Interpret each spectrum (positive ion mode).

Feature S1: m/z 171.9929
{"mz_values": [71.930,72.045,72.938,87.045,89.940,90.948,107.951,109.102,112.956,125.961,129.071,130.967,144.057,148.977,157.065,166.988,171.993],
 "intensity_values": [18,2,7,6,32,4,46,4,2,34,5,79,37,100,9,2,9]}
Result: Reads as inorganic or metal-containing ion. Estimated probability 0.80. Retention time: 136 s.

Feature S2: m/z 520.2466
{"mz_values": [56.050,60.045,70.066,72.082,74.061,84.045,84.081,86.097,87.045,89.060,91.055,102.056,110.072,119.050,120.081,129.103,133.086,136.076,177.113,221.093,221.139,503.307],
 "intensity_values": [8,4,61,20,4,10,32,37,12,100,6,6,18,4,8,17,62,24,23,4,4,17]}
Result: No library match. Tentative formulas, best first: C26H38N3O6S+, score 0.21; C20H39N3NaO11+, score 0.16. Small ions: 133.086 C6H13O3+, 129.103 C6H13N2O+, 120.081 C8H10N+, 110.072 C5H8N3+, 102.056 C4H8NO2+, 91.055 C7H7+, 89.060 C4H9O2+, 87.045 C4H7O2+, 86.097 C5H12N+, 84.081 C5H10N+, 84.045 C4H6NO+, 72.082 C4H10N+, 70.066 C4H8N+, 56.050 C3H6N+. Possible markers: 133.086 (polyethylene glycol unit), 110.072 (histidine immonium), 89.060 (polyethylene glycol unit). Retention time: 136 s.

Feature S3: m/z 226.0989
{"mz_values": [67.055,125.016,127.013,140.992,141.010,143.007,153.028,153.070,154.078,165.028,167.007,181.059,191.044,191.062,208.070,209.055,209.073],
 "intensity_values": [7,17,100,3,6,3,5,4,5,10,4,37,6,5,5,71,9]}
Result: Ion formula probably C12H17ClNO+. A better scan would help confirm this. Some main peaks are unassigned, so the spectrum may be mixed. Retention time: 137 s.

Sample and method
Source: Mus musculus
MS platform: Q Exactive Plus
Method: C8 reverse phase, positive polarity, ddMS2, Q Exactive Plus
Treatment: influenza A virus infection
Extract: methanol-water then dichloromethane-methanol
Health: influenza
Latitude and longitude as deposited: 35.19 N, 97.44 W
Material: lung tissue
Project: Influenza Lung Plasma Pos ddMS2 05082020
